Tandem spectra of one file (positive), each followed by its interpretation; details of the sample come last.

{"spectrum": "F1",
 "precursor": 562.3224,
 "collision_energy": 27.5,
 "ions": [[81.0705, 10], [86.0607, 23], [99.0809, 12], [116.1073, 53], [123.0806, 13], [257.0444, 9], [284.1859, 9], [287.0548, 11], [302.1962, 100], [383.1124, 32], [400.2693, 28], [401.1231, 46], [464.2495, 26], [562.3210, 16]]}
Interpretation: Losses from the precursor: C6H10O5 to 400.2693. Small ions: 123.0806 C8H11O+, 116.1073 C6H14NO+, 99.0809 C6H11O+, 86.0607 C4H8NO+, 81.0705 C6H9+. No formula scored well. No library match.

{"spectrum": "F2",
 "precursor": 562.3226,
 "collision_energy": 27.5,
 "ions": [[67.0551, 8, "C5H7+"], [69.0343, 8, "C4H5O+"], [85.0291, 12, "C4H5O2+"], [127.0391, 8, "C6H7O3+"], [153.0184, 18, "C7H5O4+"], [278.2480, 17, "C18H32NO+"], [296.2585, 61, "C18H34NO2+"], [311.0548, 12], [314.2690, 51, "C18H36NO3+"], [339.0865, 12], [383.1125, 25], [401.1233, 43], [518.3327, 33, "C26H48NO9+ (CO2 lost)"], [562.3227, 100, "C27H48NO11+ precursor"]]}
Interpretation: Ion C27H48NO11+, likely [M+H]+ of C27H47NO11; structure open. Estimated probability 0.74.

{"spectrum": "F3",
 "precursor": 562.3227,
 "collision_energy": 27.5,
 "ions": [[69.0343, 8, "C4H5O+"], [70.0660, 4, "C4H8N+"], [81.0343, 7, "C5H5O+"], [85.0291, 12, "C4H5O2+"], [96.0813, 5, "C6H10N+"], [97.0290, 6, "C5H5O2+"], [109.0288, 6, "C6H5O2+"], [127.0393, 8, "C6H7O3+"], [260.2378, 4, "C18H30N+"], [278.2480, 23, "C18H32NO+"], [296.2585, 25, "C18H34NO2+"], [314.2691, 52, "C18H36NO3+"], [518.3329, 28, "C26H48NO9+ (CO2 lost)"], [562.3228, 100, "C27H48NO11+ precursor"]]}
Interpretation: Ion C27H48NO11+, likely [M+H]+ of C27H47NO11; structure open. Estimated probability 0.77.

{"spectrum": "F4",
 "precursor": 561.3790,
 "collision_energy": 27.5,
 "ions": [[55.0551, 36, "C4H7+"], [67.0551, 82, "C5H7+"], [69.0707, 30, "C5H9+"], [79.0549, 63, "C6H7+"], [81.0706, 75, "C6H9+"], [91.0548, 45, "C7H7+"], [93.0704, 71, "C7H9+"], [95.0861, 42, "C7H11+"], [105.0703, 39, "C8H9+"], [107.0860, 48, "C8H11+"], [119.0859, 31, "C9H11+"], [121.1015, 34, "C9H13+"], [543.3681, 72, "C33H51O6+ (H2O lost)"], [561.3795, 100, "C33H53O7+ precursor"]]}
Interpretation: Ion C33H53O7+, likely [M+H]+ of C33H52O7; structure open. Estimated probability 0.74.

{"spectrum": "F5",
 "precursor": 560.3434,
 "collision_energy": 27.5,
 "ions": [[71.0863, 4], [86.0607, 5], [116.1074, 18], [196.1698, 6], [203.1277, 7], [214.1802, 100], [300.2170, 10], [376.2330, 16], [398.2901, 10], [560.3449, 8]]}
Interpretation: Losses from the precursor: C6H10O5 to 398.2901. Ranked ion formulas (unconfirmed): C28H50NO10+ (100% of fragment height). Assuming C28H50NO10+: main product ions: 398.2901 C22H40NO5+, 376.2330 C18H34NO7+, 300.2170 C16H30NO4+, 214.1802 C12H24NO2+, 203.1277 C10H19O4+, 196.1698 C12H22NO+, 71.0863 C5H11+. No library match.

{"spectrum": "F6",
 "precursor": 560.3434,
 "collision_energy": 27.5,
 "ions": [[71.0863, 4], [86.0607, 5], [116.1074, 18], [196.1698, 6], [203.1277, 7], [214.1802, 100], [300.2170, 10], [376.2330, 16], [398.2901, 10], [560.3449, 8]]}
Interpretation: Losses from the precursor: C6H10O5 to 398.2901. Ranked ion formulas (unconfirmed): C28H50NO10+ (100% of fragment height). Assuming C28H50NO10+: fragment formulas: 398.2901 C22H40NO5+, 376.2330 C18H34NO7+, 300.2170 C16H30NO4+, 214.1802 C12H24NO2+, 203.1277 C10H19O4+, 196.1698 C12H22NO+, 71.0863 C5H11+. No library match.

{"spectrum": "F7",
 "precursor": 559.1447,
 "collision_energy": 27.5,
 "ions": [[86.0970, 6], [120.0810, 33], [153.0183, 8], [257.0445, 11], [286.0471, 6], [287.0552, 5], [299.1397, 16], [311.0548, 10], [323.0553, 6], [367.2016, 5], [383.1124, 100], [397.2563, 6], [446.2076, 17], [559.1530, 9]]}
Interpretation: Losses from the precursor: C6H8O6 to 383.1124. Small ions: 120.0810 C8H10N+, 86.0970 C5H12N+. Commonly read as 120.0810 (phenylalanine immonium), though other structures fit. No formula scored well. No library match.

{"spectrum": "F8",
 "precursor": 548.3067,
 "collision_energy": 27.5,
 "ions": [[69.0343, 28, "C4H5O+"], [70.0659, 28, "C4H8N+"], [81.0342, 20, "C5H5O+"], [81.0705, 20, "C6H9+"], [85.0290, 38, "C4H5O2+"], [109.0288, 19, "C6H5O2+"], [116.1073, 29, "C6H14NO+"], [127.0391, 25, "C6H7O3+"], [264.2686, 100, "C18H34N+"], [282.2791, 83, "C18H36NO+"], [288.1804, 46, "C14H26NO5+"], [300.2896, 71], [386.2534, 19], [504.3530, 55]]}
Interpretation: Best ion formula, uncertain: C27H42N5O7+. This spectrum alone may not be enough to confirm it. Estimated probability 0.60.

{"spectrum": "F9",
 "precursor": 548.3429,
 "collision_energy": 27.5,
 "ions": [[67.0550, 6, "C5H7+"], [69.0343, 9, "C4H5O+"], [70.0659, 10, "C4H8N+"], [81.0342, 8, "C5H5O+"], [85.0291, 14, "C4H5O2+"], [95.0861, 7, "C7H11+"], [97.0289, 7, "C5H5O2+"], [109.0288, 8, "C6H5O2+"], [127.0392, 9, "C6H7O3+"], [264.2686, 44, "C18H34N+"], [282.2791, 38, "C18H36NO+"], [300.2896, 28, "C18H38NO2+"], [504.3531, 27, "C26H50NO8+ (CO2 lost)"], [548.3430, 100, "C27H50NO10+ precursor"]]}
Interpretation: Ion C27H50NO10+, likely [M+H]+ of C27H49NO10; structure open. Estimated probability 0.89.

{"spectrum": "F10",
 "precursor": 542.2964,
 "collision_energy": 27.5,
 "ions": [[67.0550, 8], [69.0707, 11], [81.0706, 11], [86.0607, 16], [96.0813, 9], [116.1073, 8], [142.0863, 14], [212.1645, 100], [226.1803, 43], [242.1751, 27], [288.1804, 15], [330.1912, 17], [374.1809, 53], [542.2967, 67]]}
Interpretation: Ranked ion formulas (unconfirmed): C27H44NO10+ (100% of fragment height). Assuming C27H44NO10+: peaks explained: 374.1809 C17H28NO8+, 330.1912 C16H28NO6+, 288.1804 C14H26NO5+, 242.1751 C13H24NO3+, 226.1803 C13H24NO2+, 212.1645 C12H22NO2+, 81.0706 C6H9+, 69.0707 C5H9+, 67.0550 C5H7+. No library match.

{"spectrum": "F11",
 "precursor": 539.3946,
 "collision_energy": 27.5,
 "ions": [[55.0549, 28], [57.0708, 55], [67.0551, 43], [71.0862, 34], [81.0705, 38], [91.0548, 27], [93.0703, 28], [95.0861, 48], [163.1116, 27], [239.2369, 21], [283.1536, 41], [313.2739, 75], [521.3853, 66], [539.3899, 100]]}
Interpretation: Losses from the precursor: H2O to 521.3853. Small ions: 95.0861 C7H11+, 93.0703 C7H9+, 91.0548 C7H7+, 81.0705 C6H9+, 71.0862 C5H11+, 55.0549 C4H7+. Commonly read as 91.0548 (benzyl or tropylium), though other structures fit. No formula scored well. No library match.

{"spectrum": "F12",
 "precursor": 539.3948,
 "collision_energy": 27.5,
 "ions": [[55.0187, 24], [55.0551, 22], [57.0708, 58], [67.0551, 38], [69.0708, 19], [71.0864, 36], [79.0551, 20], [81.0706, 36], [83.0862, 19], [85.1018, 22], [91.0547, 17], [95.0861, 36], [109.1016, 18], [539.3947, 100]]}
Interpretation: Small ions: 109.1016 C8H13+, 95.0861 C7H11+, 91.0547 C7H7+, 85.1018 C6H13+, 83.0862 C6H11+, 81.0706 C6H9+, 79.0551 C6H7+. Commonly read as 91.0547 (benzyl or tropylium), though other structures fit. No formula scored well. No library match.

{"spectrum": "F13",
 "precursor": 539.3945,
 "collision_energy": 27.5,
 "ions": [[55.0552, 34, "C4H7+"], [57.0708, 45, "C4H9+"], [67.0551, 45, "C5H7+"], [71.0864, 32, "C5H11+"], [79.0549, 29, "C6H7+"], [81.0706, 49, "C6H9+"], [95.0862, 48, "C7H11+"], [111.0443, 31, "C6H7O2+"], [209.1174, 100, "C12H17O3+"], [227.1274, 40, "C12H19O4+"], [283.1547, 53, "C15H23O5+"], [313.2731, 31], [521.3842, 51, "C31H53O6+ (H2O lost)"], [539.3946, 91, "C31H55O7+ precursor"]]}
Interpretation: Best ion formula, uncertain: C31H55O7+.

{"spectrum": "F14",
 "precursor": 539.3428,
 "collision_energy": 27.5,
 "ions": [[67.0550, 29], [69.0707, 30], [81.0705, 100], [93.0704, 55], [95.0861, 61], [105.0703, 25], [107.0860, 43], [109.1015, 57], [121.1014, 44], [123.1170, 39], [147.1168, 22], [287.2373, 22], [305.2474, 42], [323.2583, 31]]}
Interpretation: Small ions: 147.1168 C11H15+, 123.1170 C9H15+, 121.1014 C9H13+, 109.1015 C8H13+, 107.0860 C8H11+, 105.0703 C8H9+, 95.0861 C7H11+, 93.0704 C7H9+, 81.0705 C6H9+, 69.0707 C5H9+, 67.0550 C5H7+. No formula scored well. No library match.

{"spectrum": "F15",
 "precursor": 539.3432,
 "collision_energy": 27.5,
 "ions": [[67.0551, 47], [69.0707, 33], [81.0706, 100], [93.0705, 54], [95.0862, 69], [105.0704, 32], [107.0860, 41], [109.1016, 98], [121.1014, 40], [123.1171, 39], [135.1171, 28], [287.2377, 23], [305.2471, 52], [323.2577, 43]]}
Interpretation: Small ions: 135.1171 C10H15+, 123.1171 C9H15+, 121.1014 C9H13+, 109.1016 C8H13+, 107.0860 C8H11+, 105.0704 C8H9+, 95.0862 C7H11+, 93.0705 C7H9+, 81.0706 C6H9+, 69.0707 C5H9+. No formula scored well. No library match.

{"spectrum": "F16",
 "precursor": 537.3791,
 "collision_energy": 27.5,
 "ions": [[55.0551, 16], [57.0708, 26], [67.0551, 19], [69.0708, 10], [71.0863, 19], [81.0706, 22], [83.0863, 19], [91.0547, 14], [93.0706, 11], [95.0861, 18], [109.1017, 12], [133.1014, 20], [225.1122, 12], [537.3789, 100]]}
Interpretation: Small ions: 133.1014 C10H13+, 109.1017 C8H13+, 95.0861 C7H11+, 93.0706 C7H9+, 91.0547 C7H7+, 83.0863 C6H11+, 81.0706 C6H9+, 71.0863 C5H11+. Commonly read as 91.0547 (benzyl or tropylium), though other structures fit. No formula scored well. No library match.

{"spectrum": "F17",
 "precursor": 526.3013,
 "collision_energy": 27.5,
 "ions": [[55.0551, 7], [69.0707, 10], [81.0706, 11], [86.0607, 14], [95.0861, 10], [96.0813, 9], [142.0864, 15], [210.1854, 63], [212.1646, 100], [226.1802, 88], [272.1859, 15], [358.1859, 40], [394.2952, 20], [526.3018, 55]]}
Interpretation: Ranked ion formulas (unconfirmed): C27H44NO9+ (94% of fragment height). Assuming C27H44NO9+: main product ions: 394.2952 C23H40NO4+, 358.1859 C17H28NO7+, 272.1859 C14H26NO4+, 226.1802 C13H24NO2+, 212.1646 C12H22NO2+, 210.1854 C13H24NO+, 95.0861 C7H11+, 81.0706 C6H9+, 69.0707 C5H9+, 55.0551 C4H7+. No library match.

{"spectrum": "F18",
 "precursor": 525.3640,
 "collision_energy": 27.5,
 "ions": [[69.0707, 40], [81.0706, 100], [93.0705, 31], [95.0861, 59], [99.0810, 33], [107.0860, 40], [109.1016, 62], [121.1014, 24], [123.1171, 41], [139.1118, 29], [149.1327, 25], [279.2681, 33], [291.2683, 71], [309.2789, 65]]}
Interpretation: Small ions: 149.1327 C11H17+, 139.1118 C9H15O+, 123.1171 C9H15+, 121.1014 C9H13+, 109.1016 C8H13+, 107.0860 C8H11+, 99.0810 C6H11O+, 95.0861 C7H11+, 93.0705 C7H9+, 81.0706 C6H9+. No formula scored well. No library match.

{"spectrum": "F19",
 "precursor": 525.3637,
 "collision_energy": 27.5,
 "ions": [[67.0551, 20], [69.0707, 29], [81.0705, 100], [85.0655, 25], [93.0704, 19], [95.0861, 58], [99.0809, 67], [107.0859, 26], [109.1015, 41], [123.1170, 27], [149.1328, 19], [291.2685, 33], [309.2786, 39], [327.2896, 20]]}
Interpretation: Small ions: 149.1328 C11H17+, 123.1170 C9H15+, 109.1015 C8H13+, 107.0859 C8H11+, 99.0809 C6H11O+, 95.0861 C7H11+, 93.0704 C7H9+, 85.0655 C5H9O+, 81.0705 C6H9+, 69.0707 C5H9+. No formula scored well. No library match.

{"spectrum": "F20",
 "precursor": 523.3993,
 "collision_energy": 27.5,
 "ions": [[57.0707, 31, "C4H9+"], [67.0550, 19, "C5H7+"], [71.0863, 19, "C5H11+"], [79.0548, 10, "C6H7+"], [81.0341, 31, "C5H5O+"], [81.0706, 23, "C6H9+"], [83.0862, 18, "C6H11+"], [85.0290, 17, "C4H5O2+"], [91.0548, 13, "C7H7+"], [95.0497, 9, "C6H7O+"], [95.0860, 18, "C7H11+"], [193.1224, 29, "C12H17O2+"], [211.1328, 33, "C12H19O3+"], [523.3992, 100, "C31H55O6+ precursor"]]}
Interpretation: Best ion formula, uncertain: C31H55O6+. Estimated probability 0.81.

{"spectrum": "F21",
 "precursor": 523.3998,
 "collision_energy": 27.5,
 "ions": [[55.0551, 14, "C4H7+"], [57.0707, 32, "C4H9+"], [67.0551, 30, "C5H7+"], [71.0863, 24, "C5H11+"], [81.0341, 25, "C5H5O+"], [81.0706, 28, "C6H9+"], [83.0862, 19, "C6H11+"], [85.0290, 14, "C4H5O2+"], [91.0549, 15, "C7H7+"], [95.0496, 15, "C6H7O+"], [95.0862, 23, "C7H11+"], [193.1225, 30, "C12H17O2+"], [211.1328, 30, "C12H19O3+"], [523.3997, 100, "C31H55O6+ precursor"]]}
Interpretation: Best ion formula, uncertain: C31H55O6+. Estimated probability 0.81.

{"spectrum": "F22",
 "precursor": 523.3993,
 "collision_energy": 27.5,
 "ions": [[57.0707, 44, "C4H9+"], [69.0706, 18, "C5H9+"], [71.0863, 27, "C5H11+"], [79.0547, 20, "C6H7+"], [81.0341, 81, "C5H5O+"], [81.0706, 35, "C6H9+"], [83.0862, 22, "C6H11+"], [95.0861, 23, "C7H11+"], [109.1016, 17, "C8H13+"], [193.1229, 51, "C12H17O2+"], [267.1586, 100], [313.2735, 99, "C19H37O3+"], [505.3877, 71], [523.3954, 43, "C31H55O6+ precursor"]]}
Interpretation: Ion C31H55O6+, likely [M+H]+ of C31H54O6; structure open. Estimated probability 0.79.

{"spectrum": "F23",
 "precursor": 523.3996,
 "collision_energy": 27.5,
 "ions": [[57.0707, 66, "C4H9+"], [67.0551, 39, "C5H7+"], [71.0863, 45, "C5H11+"], [79.0549, 29, "C6H7+"], [81.0342, 89, "C5H5O+"], [81.0706, 41, "C6H9+"], [83.0863, 32, "C6H11+"], [85.1019, 30, "C6H13+"], [95.0859, 43, "C7H11+"], [193.1222, 64, "C12H17O2+"], [267.1589, 92, "C15H23O4+"], [313.2732, 88, "C19H37O3+"], [505.3898, 68, "C31H53O5+ (H2O lost)"], [523.3994, 100, "C31H55O6+ precursor"]]}
Interpretation: Ion C31H55O6+, likely [M+H]+ of C31H54O6; structure open. Estimated probability 0.82.

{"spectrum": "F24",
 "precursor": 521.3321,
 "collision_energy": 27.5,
 "ions": [[67.0551, 30, "C5H7+"], [69.0707, 48, "C5H9+"], [79.0549, 28, "C6H7+"], [81.0705, 100, "C6H9+"], [93.0705, 83, "C7H9+"], [95.0861, 67, "C7H11+"], [105.0703, 30, "C8H9+"], [107.0860, 49, "C8H11+"], [109.1016, 42, "C8H13+"], [121.1015, 71, "C9H13+"], [123.1171, 48, "C9H15+"], [287.2370, 29], [305.2472, 66], [323.2583, 46, "C20H35O3+"]]}
Interpretation: Ion C26H49O10+, likely [M+H]+ of C26H48O10; structure open. Estimated probability 0.75.

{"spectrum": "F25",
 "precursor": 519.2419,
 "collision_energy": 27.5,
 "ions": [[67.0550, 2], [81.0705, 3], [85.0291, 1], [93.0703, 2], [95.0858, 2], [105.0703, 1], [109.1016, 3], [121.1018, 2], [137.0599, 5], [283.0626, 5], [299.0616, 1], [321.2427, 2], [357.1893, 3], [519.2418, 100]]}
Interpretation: Losses from the precursor: C6H10O5 to 357.1893. Small ions: 121.1018 C9H13+, 109.1016 C8H13+, 105.0703 C8H9+, 95.0858 C7H11+, 93.0703 C7H9+, 85.0291 C4H5O2+, 81.0705 C6H9+, 67.0550 C5H7+. No formula scored well. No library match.

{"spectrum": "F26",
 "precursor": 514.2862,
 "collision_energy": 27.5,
 "ions": [[67.0551, 14, "C5H7+"], [70.0660, 15], [81.0342, 73, "C5H5O+"], [83.0862, 22, "C6H11+"], [86.0971, 21], [95.0497, 26, "C6H7O+"], [164.1070, 14, "C10H14NO+"], [175.1121, 14, "C12H15O+"], [192.1026, 15, "C11H14NO2+"], [193.1225, 69, "C12H17O2+"], [267.1592, 52, "C15H23O4+"], [285.1697, 100], [323.1233, 18], [373.1391, 24]]}
Interpretation: Ion formula C22H44NO12+; adduct and structure open. Estimated probability 0.96.

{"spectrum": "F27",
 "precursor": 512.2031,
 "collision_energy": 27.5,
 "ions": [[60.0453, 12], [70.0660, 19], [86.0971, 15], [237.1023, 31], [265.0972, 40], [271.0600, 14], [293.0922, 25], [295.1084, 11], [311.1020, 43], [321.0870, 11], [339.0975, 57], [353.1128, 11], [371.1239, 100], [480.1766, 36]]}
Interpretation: Losses from the precursor: CH4O to 480.1766. Ranked ion formulas (unconfirmed): C26H30N3O8+ (91% of fragment height). The first would be C26H29N3O8 as [M+H]+. Assuming C26H30N3O8+: main product ions: 480.1766 C25H26N3O7+, 371.1239 C19H19N2O6+, 353.1128 C19H17N2O5+, 339.0975 C18H15N2O5+, 321.0870 C18H13N2O4+, 295.1084 C17H15N2O3+, 293.0922 C17H13N2O3+, 271.0600 C15H11O5+, 265.0972 C16H13N2O2+, 237.1023 C15H13N2O+, 86.0971 C5H12N+, 70.0660 C4H8N+, 60.0453 C2H6NO+. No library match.

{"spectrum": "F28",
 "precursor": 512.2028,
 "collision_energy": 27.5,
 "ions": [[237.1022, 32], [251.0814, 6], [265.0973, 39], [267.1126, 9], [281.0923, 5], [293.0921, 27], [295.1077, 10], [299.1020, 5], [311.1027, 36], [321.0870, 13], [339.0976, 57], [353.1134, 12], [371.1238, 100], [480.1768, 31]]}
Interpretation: Losses from the precursor: CH4O to 480.1768. Ranked ion formulas (unconfirmed): C26H30N3O8+ (97% of fragment height). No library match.

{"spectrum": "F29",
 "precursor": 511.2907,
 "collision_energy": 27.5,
 "ions": [[67.0551, 61, "C5H7+"], [79.0550, 60, "C6H7+"], [81.0342, 66, "C5H5O+"], [81.0706, 72, "C6H9+"], [91.0549, 57, "C7H7+"], [93.0705, 60, "C7H9+"], [95.0497, 45, "C6H7O+"], [95.0861, 37, "C7H11+"], [97.0654, 38, "C6H9O+"], [105.0704, 37, "C8H9+"], [121.1015, 34, "C9H13+"], [193.1225, 41, "C12H17O2+"], [211.1329, 48, "C12H19O3+"], [511.2907, 100, "C27H43O9+ precursor"]]}
Interpretation: Ion C27H43O9+, likely [M+H]+ of C27H42O9; structure open. Estimated probability 0.75.

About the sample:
Species named by the depositors: Causonis japonica
Instrument: Q Exactive
Dataset: Reference metabolome of Causonis japonica, several tissues, redundant spectra removed
